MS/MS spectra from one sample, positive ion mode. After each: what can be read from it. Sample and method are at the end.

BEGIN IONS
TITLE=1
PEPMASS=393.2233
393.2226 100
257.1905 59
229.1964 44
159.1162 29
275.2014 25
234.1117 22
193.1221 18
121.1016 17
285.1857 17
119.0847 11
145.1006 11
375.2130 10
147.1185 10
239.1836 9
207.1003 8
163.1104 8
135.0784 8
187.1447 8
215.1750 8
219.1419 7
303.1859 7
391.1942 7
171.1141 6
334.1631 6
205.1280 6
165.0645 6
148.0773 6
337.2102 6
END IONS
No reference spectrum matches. No confident formula. Neutral losses: H2O to 375.2130. Fragments with one fitting formula: 159.1162 C12H15+, 145.1006 C11H13+, 121.1016 C9H13+. Eluted at 4.1 min.

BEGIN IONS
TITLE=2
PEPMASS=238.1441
178.1225 100 C11H16NO+
136.1130 17 C9H14N+
187.0784 15
148.0732 10
109.0652 9 C7H9O+
179.1299 8
238.1464 8 precursor
155.0401 7
137.1207 6
107.0496 6 C7H7O+
176.1170 4
149.0856 4
180.1179 4
159.0965 4
136.0696 4
127.0144 4
179.0172 3
135.1104 3
171.0808 3
168.0384 3
150.1325 3
151.0445 3
195.0783 3
131.0663 3
END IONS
Likely formula C13H19NO3 ([M+H]+, ion C13H20NO3+). A better scan would help confirm this. Estimated probability 0.83. Eluted at 4.7 min.

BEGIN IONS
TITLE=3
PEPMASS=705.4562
271.2047 100 C19H27O+
289.2148 72
299.1997 67 C20H27O2+
317.2118 37 C20H29O3+
355.1855 34
253.1959 30 C19H25+
300.2011 25
281.1906 20 C20H25O+
335.2237 19 C20H31O4+
272.2091 16
290.2188 16
273.2162 13
145.1025 13
375.2157 12 C22H31O5+
173.1311 12
193.1228 11 C12H17O2+
336.2241 10
254.1954 10
183.1187 9
291.2310 9 C19H31O2+
209.1563 8
135.1174 8 C10H15+
175.1487 7 C13H19+
211.1480 7 C16H19+
171.1181 6 C13H15+
337.1786 6 C22H25O3+
147.1155 6
644.0090 6
END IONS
Tentative composition C40H65O10+. Another ion of the same compound would help confirm this. Estimated probability 0.75. Eluted at 4.5 min.

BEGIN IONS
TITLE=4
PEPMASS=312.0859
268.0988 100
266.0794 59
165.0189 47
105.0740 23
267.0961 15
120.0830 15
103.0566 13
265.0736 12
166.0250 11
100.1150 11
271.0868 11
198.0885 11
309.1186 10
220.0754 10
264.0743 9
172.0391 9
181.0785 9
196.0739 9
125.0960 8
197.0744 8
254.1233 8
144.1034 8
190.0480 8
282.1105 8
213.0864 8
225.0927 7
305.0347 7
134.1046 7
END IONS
The ion is C17H14NO5+. A better scan would help confirm this. Eluted at 3.8 min.

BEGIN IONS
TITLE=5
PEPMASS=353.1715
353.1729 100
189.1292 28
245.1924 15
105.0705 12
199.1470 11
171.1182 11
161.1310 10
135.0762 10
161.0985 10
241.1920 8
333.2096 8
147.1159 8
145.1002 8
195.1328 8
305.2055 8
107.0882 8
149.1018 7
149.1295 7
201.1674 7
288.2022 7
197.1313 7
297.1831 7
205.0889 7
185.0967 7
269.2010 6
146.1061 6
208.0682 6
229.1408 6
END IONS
Tentative composition C20H26NaO4+. Eluted at 4.6 min.

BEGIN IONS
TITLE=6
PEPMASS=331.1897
203.1074 100 C13H15O2+
159.0817 22 C11H11O+
331.1907 15 precursor
204.1104 13
215.1070 13 C14H15O2+
171.0803 12 C12H11O+
313.1782 12
145.0651 12 C10H9O+
143.0853 7 C11H11+
267.1768 7
229.1219 6 C15H17O2+
227.1428 6 C16H19O+
185.0957 6 C13H13O+
188.0813 5
157.0659 5 C11H9O+
285.1821 5
157.1008 5 C12H13+
189.0907 4
285.1476 4
160.0869 4
239.1406 4
197.0986 4
171.1184 3
252.1542 3
172.0839 3
209.1334 3
155.0848 3
161.0967 2
END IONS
Likely 15-Hydroxy-7-oxodehydroabietic acid, CC(C)(O)c1ccc2c(c1)C(=O)CC1C(C)(C(=O)O)CCCC21C or a close isomer (C20H26O4, [M+H]+). Likely class: Prenol lipids. Estimated probability 0.72. Eluted at 4.6 min.
Candidates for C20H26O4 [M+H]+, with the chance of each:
  15-Hydroxy-7-oxodehydroabietic acid, CC(C)(O)c1ccc2c(c1)C(=O)CC1C(C)(C(=O)O)CCCC21C, p=0.32
  other, p=0.68

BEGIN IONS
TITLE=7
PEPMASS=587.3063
213.1236 100 C10H17N2O3+
234.1130 93 C13H16NO3+
262.1021 27
232.1017 19
214.1328 15
235.1156 13
558.0185 11
116.0713 10 C5H10NO2+
263.1079 8
216.1226 7 C10H18NO4+
305.1277 7 C19H17N2O2+
513.2216 6 C27H33N2O8+
102.0311 5
559.0324 5
178.0541 5
373.1199 5
467.1331 5
224.1045 5
124.1178 5
185.0799 5
345.1793 5
162.0523 4
264.9204 4
362.0760 4
514.6982 4
177.1635 4 C13H21+
221.1153 4
331.1611 4 C13H23N4O6+
END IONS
Likely formula C30H42N4O8 ([M+H]+, ion C30H43N4O8+). Another ion of the same compound would help confirm this. Estimated probability 0.87. Eluted at 4.0 min.

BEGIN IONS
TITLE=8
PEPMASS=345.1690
217.0855 100 C13H13O3+
218.0900 21
229.0815 20
157.1010 20 C12H13+
243.1017 20 C15H15O3+
155.0870 18
299.1608 16
253.1588 16 C18H21O+
177.0555 16 C10H9O3+
345.1676 13 precursor
197.0947 6
145.0665 5
203.1046 5
281.1496 5
143.0865 4 C11H11+
331.1873 4
235.1475 4
231.0934 4
257.1523 4
185.1007 3
147.0406 3
226.1697 3
158.1044 3
211.1519 3
145.1022 3
313.1787 3
300.1647 3
193.0906 3
END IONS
The ion is C20H25O5+. A better scan would help confirm this. Estimated probability 0.98. Eluted at 4.6 min.

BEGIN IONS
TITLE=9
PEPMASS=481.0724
231.0139 100
251.0674 19
178.0643 16
232.0205 10
141.0283 10
234.0654 8
233.0094 7
388.1246 7
183.0115 7 C8H7O3S+
198.0359 7
109.0298 5
263.0954 5
216.0530 4
167.0714 4
148.0391 4
187.0552 4
193.0706 3
163.0448 3
113.0347 3
188.0593 3
389.1309 3
204.1158 3
154.0659 3
155.0704 3
198.9882 3
197.0237 3
177.0449 2
111.0467 2
END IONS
Likely formula C20H20N2O8S2 ([M+H]+, ion C20H21N2O8S2+). Estimated probability 0.79. Eluted at 4.1 min.
Candidates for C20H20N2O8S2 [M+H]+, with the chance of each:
  Gliovirin, COc1ccc(C2SSC34CC56OC5C=CC(O)C6ON3C(=O)C2NC4=O)c(O)c1OC, p=0.18
  COc1ccc(C2SC3NC(=O)C4(CC56OC5C=CC(O)C6ON4C3=O)S2)c(O)c1OC, p=0.06
  other, p=0.76

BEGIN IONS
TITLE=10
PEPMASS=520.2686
148.0043 100 C2H7NNaO3S+
393.2403 31
518.2499 29
273.0998 15
149.0068 11
111.0370 10
234.1095 9 C11H17NNaO3+
416.2484 9 C21H38NO5S+
419.1834 8
149.0575 8 C7H10NaO2+
173.0950 8 C10H14NaO+
484.2663 8
338.1714 7
333.1349 7 C13H26NaO6S+
127.0792 7
171.1258 7
299.0245 7
141.1311 7
149.0824 7
309.2581 7
501.2683 7
109.0604 7
149.9971 7
241.0937 7
335.2300 7
133.0677 7 C6H13OS+
112.0744 6 C4H11NNaO+
299.1792 6
END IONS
The ion is C26H43NNaO6S+. A better scan would help confirm this. Estimated probability 0.95. Eluted at 4.2 min.

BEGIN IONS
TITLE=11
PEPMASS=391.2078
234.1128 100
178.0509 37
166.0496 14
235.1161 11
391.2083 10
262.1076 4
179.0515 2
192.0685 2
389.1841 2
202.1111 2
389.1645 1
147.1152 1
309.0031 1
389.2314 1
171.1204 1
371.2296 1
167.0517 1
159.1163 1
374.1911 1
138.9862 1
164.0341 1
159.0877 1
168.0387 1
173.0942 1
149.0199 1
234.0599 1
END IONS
Tentative composition C20H32NaO6+. A better scan would help confirm this. Much of the strong signal is not assigned to this ion. Eluted at 3.8 min.

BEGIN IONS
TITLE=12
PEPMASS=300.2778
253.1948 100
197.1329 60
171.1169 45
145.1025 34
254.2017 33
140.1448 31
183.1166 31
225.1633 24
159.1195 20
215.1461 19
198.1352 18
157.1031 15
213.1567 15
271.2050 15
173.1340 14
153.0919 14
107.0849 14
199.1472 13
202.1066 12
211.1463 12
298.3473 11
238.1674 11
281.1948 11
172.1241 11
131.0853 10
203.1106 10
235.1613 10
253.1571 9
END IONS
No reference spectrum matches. No confident formula. Eluted at 4.5 min.

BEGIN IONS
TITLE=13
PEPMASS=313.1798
159.0813 100 C11H11O+
313.1765 35
269.1900 35 C19H25O+
185.0959 26 C13H13O+
195.1156 22
251.1797 22 C19H23+
252.1551 15
212.1133 14
183.1158 14
131.0867 13 C10H11+
157.1011 13 C12H13+
195.1417 12
160.0913 12
267.1790 12
169.1047 11
211.1102 11
208.1159 10
135.1167 10 C10H15+
185.0767 10
197.0936 10
186.1014 10
175.1160 10
145.0708 9
143.0857 8 C11H11+
296.2535 8
297.1831 8
199.1087 8
129.0676 7
END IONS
[M+H]+ of C20H24O3; best candidate, uncertain: trenbolone acetate, CC(=O)OC1CCC2C3CCC4=CC(=O)CCC4=C3C=CC12C. Estimated probability 0.57. Eluted at 4.6 min.
Candidates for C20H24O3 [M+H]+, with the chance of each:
  trenbolone acetate, CC(=O)OC1CCC2C3CCC4=CC(=O)CCC4=C3C=CC12C, p=0.57
  other, p=0.43

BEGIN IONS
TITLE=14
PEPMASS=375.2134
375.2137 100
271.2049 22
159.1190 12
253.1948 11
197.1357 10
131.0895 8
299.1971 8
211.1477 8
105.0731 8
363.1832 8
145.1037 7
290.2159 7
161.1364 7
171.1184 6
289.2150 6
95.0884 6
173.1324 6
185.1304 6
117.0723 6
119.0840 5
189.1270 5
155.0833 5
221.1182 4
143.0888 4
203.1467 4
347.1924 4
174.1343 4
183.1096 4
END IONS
The ion is C20H32NaO5+. Eluted at 4.5 min.

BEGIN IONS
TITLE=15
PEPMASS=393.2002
234.1124 100 C13H16NO3+
178.0507 28 C9H8NO3+
235.1158 12
166.0500 11 C8H8NO3+
179.0531 5
391.2119 5
145.1045 4
253.2007 3
271.2015 3
105.0701 3
173.1335 3
262.1104 2
143.0895 2
213.1621 2
229.1897 2
131.0848 2
135.1142 2
227.1857 2
121.1048 2
110.0778 2
192.0655 2
119.0867 2
197.1320 2
246.1966 2
123.0523 1
192.0272 1
193.1239 1
300.2061 1
END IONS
Tentative composition C20H29N2O6+. Estimated probability 0.66. Eluted at 3.8 min.

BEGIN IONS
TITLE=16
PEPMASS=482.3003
451.2582 100 C27H35N2O4+
433.2482 82 C27H33N2O3+
482.3017 49 precursor
434.2528 25
452.2592 24
393.2131 7
435.2607 6
190.1594 6 C13H20N+
162.1293 5
376.2090 5
379.1963 4
405.2538 4
326.1666 4
375.2122 3
397.2148 3
234.1117 3
394.2289 3
202.1500 3
363.1935 3
98.0995 2
431.2328 2
126.0923 2
280.1300 2
215.0535 2
175.1455 2
194.0005 2
123.1169 2
131.0907 2
END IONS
Tentative composition C28H40N3O4+. Estimated probability 0.58. Eluted at 4.0 min.
Candidates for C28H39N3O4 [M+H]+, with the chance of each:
  Citrinadin B, CNC12CN3C(C)CCCC3CC1(O)C(C)(C)C1(C2)C(=O)Nc2c(C(=O)C3OC3(C)C)cccc21, p=0.34
  other, p=0.66

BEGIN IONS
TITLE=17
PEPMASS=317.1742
189.0913 100 C12H13O2+
171.0784 20
190.0949 16
317.1697 14
215.1033 14
253.1613 12
201.0927 11
315.1933 10
183.0778 9
145.0707 9
172.0898 9
107.0878 8
131.0855 8 C10H11+
143.0845 8
209.1324 8 C16H17+
190.0582 7
147.0863 7
181.0971 7
231.0386 7
195.1186 7
227.1456 6
269.1879 6
252.1825 6
124.0351 6
129.0713 6
238.1709 6
205.0937 5
117.0706 5 C9H9+
END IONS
The ion is C19H25O4+. A better scan would help confirm this. Estimated probability 0.91. Eluted at 4.4 min.

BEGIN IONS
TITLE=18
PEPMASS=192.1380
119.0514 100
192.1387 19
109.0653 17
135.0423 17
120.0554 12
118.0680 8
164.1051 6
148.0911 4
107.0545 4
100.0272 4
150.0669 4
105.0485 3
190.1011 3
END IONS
The ion is C12H18NO+. A better scan would help confirm this. Much of the strong signal is not assigned to this ion. Eluted at 4.4 min.

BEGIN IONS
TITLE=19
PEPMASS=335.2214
159.1185 100
173.1324 98 C13H17+
171.1176 74 C13H15+
253.1960 62 C19H25+
271.2071 57 C19H27O+
183.1169 56 C14H15+
197.1325 51
119.0882 50
145.1019 50 C11H13+
161.1321 40 C12H17+
289.2173 38 C19H29O2+
299.2005 36 C20H27O2+
211.1485 35
185.1321 32 C14H17+
147.1164 30 C11H15+
143.0874 30
105.0720 29
131.0857 29 C10H11+
213.1613 29
175.1455 25
215.1442 24 C15H19O+
107.0870 23
135.1186 22
109.1013 21 C8H13+
155.0882 20
157.1002 20
272.2071 20
121.1012 20 C9H13+
END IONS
Likely formula C20H30O4 ([M+H]+, ion C20H31O4+). Estimated probability 0.85. Eluted at 4.5 min.

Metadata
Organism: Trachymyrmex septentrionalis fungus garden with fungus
MS platform: maXis
Material: fungus garden
Strain: JKS1884
Extract: dichloromethane-methanol 2:1
Method: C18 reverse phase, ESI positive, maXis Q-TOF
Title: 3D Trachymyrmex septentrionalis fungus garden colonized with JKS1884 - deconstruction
